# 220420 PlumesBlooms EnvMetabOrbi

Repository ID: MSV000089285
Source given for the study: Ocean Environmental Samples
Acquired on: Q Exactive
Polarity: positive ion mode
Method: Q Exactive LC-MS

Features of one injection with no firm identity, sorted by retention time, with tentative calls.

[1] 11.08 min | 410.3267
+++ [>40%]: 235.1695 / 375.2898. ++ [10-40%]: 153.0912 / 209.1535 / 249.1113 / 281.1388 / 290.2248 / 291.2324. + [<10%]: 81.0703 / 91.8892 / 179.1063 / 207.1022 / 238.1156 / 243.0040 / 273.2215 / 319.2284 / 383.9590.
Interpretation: Ion formula probably C24H44NO4+. (p = 0.77).
Annotated peaks: 375.2898 = C24H39O3+ (H2O + NH3 lost); 291.2324 = C19H31O2+; 290.2248 = C19H30O2+•; 235.1695 = C15H23O2+; 209.1535 = C13H21O2+; 207.1022 = C12H15O3+; 179.1063 = C11H15O2+; 153.0912 = C9H13O2+; 81.0703 = C6H9+

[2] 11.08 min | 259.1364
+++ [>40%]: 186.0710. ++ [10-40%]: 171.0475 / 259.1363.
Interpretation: Ranked ion formulas (unconfirmed): C13H23O3S+, score 0.89. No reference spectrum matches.

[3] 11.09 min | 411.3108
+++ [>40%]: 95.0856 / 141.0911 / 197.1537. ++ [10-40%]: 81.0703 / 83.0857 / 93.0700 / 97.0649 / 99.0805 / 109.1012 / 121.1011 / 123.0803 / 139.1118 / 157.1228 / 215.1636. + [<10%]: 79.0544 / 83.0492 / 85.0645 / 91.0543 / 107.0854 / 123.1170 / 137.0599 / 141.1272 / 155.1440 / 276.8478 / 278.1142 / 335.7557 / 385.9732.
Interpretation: Ion formula probably C24H43O5+. (p = 0.55).
Annotated peaks: 215.1636 = C12H23O3+; 197.1537 = C12H21O2+; 157.1228 = C9H17O2+; 141.1272 = C9H17O+; 141.0911 = C8H13O2+; 139.1118 = C9H15O+; 123.1170 = C9H15+; 123.0803 = C8H11O+; 121.1011 = C9H13+; 109.1012 = C8H13+; 107.0854 = C8H11+; 99.0805 = C6H11O+; 97.0649 = C6H9O+; 95.0856 = C7H11+; 93.0700 = C7H9+; 85.0645 = C5H9O+; 83.0857 = C6H11+; 83.0492 = C5H7O+; 81.0703 = C6H9+; 79.0544 = C6H7+

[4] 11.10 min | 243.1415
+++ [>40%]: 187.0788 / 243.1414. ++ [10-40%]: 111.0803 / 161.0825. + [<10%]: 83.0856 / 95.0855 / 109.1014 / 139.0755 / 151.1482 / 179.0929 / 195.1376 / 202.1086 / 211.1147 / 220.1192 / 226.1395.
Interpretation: Ion C13H23O2S+, likely [M+H]+ of C13H22O2S; structure open. (p = 0.70).
Annotated peaks: 243.1414 = precursor; 211.1147 = C12H19OS+ (CH4O lost); 187.0788 = C9H15O2S+ (C4H8 lost); 139.0755 = C8H11O2+; 111.0803 = C7H11O+; 109.1014 = C8H13+; 95.0855 = C7H11+; 83.0856 = C6H11+

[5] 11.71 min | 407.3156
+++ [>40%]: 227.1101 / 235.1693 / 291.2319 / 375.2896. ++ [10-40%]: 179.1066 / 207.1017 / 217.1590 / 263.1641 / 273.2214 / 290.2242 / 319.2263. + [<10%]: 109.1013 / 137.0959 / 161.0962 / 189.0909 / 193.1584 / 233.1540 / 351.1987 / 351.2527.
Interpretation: Ion formula probably C25H43O4+. (p = 0.66).
Annotated peaks: 375.2896 = C24H39O3+ (CH4O lost); 319.2263 = C20H31O3+ (C5H12O lost); 291.2319 = C19H31O2+; 290.2242 = C19H30O2+•; 273.2214 = C19H29O+; 263.1641 = C16H23O3+; 235.1693 = C15H23O2+; 233.1540 = C15H21O2+; 217.1590 = C15H21O+; 207.1017 = C12H15O3+; 179.1066 = C11H15O2+; 161.0962 = C11H13O+; 109.1013 = C8H13+

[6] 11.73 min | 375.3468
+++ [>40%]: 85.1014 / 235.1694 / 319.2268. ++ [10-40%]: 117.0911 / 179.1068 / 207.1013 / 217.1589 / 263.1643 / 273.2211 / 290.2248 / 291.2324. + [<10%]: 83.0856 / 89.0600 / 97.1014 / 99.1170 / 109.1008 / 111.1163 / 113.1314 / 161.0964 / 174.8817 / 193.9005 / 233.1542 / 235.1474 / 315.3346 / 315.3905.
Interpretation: Ion formula probably C22H47O4+. Some main peaks are unassigned, so the spectrum may be mixed.

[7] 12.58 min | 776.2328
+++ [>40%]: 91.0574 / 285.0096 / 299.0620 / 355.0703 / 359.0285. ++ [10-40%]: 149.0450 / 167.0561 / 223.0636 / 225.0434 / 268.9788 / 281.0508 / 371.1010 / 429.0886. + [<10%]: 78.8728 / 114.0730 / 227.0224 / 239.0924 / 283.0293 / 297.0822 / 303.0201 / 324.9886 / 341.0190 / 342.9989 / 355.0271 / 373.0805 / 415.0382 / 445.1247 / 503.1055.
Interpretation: By mass alone: 167.0561 C6H7N4O2+, 149.0450 C5H9O5+. No confident formula. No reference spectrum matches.

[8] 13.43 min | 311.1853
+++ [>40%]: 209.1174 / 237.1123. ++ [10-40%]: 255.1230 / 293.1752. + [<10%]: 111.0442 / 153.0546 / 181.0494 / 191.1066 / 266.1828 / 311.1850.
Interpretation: Ion C17H27O5+, likely [M+H]+ of C17H26O5; structure open. (p = 0.83).
Annotated peaks: 311.1850 = precursor; 293.1752 = C17H25O4+ (H2O lost); 255.1230 = C13H19O5+ (C4H8 lost); 237.1123 = C13H17O4+ (C4H10O lost); 209.1174 = C12H17O3+; 191.1066 = C12H15O2+; 181.0494 = C9H9O4+; 153.0546 = C8H9O3+

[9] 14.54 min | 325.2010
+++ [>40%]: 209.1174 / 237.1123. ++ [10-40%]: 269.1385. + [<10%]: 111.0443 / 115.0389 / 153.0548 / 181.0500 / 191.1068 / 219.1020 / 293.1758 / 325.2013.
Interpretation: Ion C18H29O5+, likely [M+H]+ of C18H28O5; structure open. (p = 0.84).
Annotated peaks: 325.2013 = precursor; 293.1758 = C17H25O4+ (CH4O lost); 269.1385 = C14H21O5+ (C4H8 lost); 237.1123 = C13H17O4+ (C5H12O lost); 209.1174 = C12H17O3+; 191.1068 = C12H15O2+; 181.0500 = C9H9O4+; 153.0548 = C8H9O3+; 111.0443 = C6H7O2+
